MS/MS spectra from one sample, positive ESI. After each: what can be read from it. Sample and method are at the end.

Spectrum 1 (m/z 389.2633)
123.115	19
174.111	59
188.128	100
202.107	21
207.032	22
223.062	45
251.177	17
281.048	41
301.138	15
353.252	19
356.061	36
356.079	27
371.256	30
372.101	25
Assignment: Losses from the precursor: H2O to 371.256. tR 899 s.

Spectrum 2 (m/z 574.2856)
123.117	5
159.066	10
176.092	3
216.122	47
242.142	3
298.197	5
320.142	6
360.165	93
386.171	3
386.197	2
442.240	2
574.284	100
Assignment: Ion formula probably C27H44NO12+. This scan alone may not settle the call. Estimated probability 0.76. tR 902 s.
Peaks:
- 123.117: C9H15+
- 159.066: C7H11O4+
- 216.122: C10H18NO4+
- 360.165: C16H26NO8+
- 574.284: C27H44NO12+ precursor

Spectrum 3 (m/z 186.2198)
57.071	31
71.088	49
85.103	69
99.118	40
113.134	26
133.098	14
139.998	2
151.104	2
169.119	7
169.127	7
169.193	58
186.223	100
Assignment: Losses from the precursor: NH3 to 169.193. Low-mass fragments fit 169.193 C12H25+. tR 905 s.

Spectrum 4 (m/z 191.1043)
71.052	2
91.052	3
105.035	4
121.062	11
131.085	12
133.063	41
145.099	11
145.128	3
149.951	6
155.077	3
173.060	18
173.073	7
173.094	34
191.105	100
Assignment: C10H16NaO2+; most likely C10H16O2 as [M+Na]+. No structure assigned. Another ion of the same compound would help confirm this. Estimated probability 0.89. tR 905 s.
Peaks:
- 121.062: C6H10NaO+ (loss of C4H6O)
- 131.085: C10H11+ (loss of H5NaO2)
- 173.094: C10H14NaO+ (loss of H2O)
- 191.105: C10H16NaO2+ precursor

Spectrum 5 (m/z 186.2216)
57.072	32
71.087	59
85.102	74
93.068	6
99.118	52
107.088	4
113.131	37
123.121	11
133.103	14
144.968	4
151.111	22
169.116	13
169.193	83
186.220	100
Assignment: Composition C12H28N+; not identified further. Estimated probability 1.00. tR 912 s.
Peaks:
- 71.087: C5H11+
- 85.102: C6H13+
- 99.118: C7H15+ (loss of C5H13N)
- 113.131: C8H17+ (loss of C4H11N)
- 186.220: C12H28N+ precursor

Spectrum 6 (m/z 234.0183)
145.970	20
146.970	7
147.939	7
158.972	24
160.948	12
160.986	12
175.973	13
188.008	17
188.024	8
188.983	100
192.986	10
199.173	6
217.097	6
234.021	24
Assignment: Reads as inorganic or metal-containing ion. Estimated probability 0.80. tR 914 s.

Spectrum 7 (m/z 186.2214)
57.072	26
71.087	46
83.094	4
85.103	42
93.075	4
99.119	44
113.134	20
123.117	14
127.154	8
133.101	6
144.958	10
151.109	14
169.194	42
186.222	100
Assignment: Losses from the precursor: NH3 to 169.194. Low-mass fragments fit 169.194 C12H25+, 71.087 C5H11+. tR 923 s.

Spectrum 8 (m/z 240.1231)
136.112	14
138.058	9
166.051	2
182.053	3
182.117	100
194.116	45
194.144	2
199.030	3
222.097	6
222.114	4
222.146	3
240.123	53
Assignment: C12H18NO4+; most likely C12H17NO4 as [M+H]+. No structure assigned. Estimated probability 0.90. tR 923 s.
Peaks:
- 136.112: C9H14N+
- 182.117: C10H16NO2+ (loss of C2H2O2)
- 194.116: C11H16NO2+ (loss of CH2O2)
- 240.123: C12H18NO4+ precursor

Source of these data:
MS platform: TripleTOF 5600
This injection: run type: medium control; method: TripleTOF 5600+ positive, Phenyl-Hexyl nanoLC; material: culture medium; treatment: 5.13 M NaCl
Project: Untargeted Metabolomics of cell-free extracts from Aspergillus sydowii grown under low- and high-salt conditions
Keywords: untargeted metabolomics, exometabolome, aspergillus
